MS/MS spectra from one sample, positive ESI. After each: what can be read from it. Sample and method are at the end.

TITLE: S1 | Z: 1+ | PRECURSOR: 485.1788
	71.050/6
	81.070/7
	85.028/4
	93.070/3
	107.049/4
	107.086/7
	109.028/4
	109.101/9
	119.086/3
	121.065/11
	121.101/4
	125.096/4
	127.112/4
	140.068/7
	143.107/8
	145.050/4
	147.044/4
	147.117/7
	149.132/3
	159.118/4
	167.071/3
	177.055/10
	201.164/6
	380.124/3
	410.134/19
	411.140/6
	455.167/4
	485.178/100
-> Ion C24H30NaO9+, likely [M+Na]+ of C24H30O9; structure open. A better scan would help confirm this. Confidence 0.79. It comes off at 2.9 min.
Fragment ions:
  m/z 485.178 C24H30NaO9+ precursor
  m/z 455.167 C23H28NaO8+ loss of CH2O
  m/z 201.164 C15H21+
  m/z 177.055 C10H9O3+
  m/z 167.071 C9H11O3+
  m/z 159.118 C12H15+
  m/z 149.132 C11H17+
  m/z 147.117 C11H15+
  m/z 147.044 C9H7O2+
  m/z 145.050 C6H9O4+
  m/z 143.107 C8H15O2+
  m/z 127.112 C8H15O+
  m/z 125.096 C8H13O+
  m/z 121.101 C9H13+
  m/z 121.065 C8H9O+
  m/z 119.086 C9H11+
  m/z 109.101 C8H13+
  m/z 109.028 C6H5O2+
  m/z 107.086 C8H11+
  m/z 107.049 C7H7O+
  m/z 93.070 C7H9+
  m/z 85.028 C4H5O2+
  m/z 81.070 C6H9+
  m/z 71.050 C4H7O+

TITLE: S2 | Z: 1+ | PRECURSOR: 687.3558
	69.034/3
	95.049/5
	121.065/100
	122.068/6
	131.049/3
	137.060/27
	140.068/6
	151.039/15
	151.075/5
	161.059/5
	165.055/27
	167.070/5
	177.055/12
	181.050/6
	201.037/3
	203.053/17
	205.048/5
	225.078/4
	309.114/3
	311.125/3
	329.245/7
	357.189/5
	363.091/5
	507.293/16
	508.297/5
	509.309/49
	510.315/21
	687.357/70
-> Mass differences fit C6H12O6 to 507.293. Fragments with one fitting formula: 121.065 C8H9O+. It comes off at 2.9 min.

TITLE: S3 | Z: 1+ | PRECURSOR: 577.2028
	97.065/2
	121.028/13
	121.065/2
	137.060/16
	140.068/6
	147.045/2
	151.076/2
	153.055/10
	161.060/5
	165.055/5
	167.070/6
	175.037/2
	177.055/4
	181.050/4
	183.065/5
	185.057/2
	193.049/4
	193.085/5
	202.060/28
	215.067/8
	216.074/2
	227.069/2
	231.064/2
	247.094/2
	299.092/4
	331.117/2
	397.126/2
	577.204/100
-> Fragments with one fitting formula: 153.055 C8H9O3+, 121.065 C8H9O+, 97.065 C6H9O+. It comes off at 2.9 min.

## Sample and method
Sample origin: Mus musculus
Acquired on: Q Exactive
Study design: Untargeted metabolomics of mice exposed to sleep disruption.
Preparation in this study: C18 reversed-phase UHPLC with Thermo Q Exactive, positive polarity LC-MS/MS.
Treatment: sleep disruption (group not specified)
Strain: C57BL/6N
Method: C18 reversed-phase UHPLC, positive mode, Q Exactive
Project: ONR MouseStudy
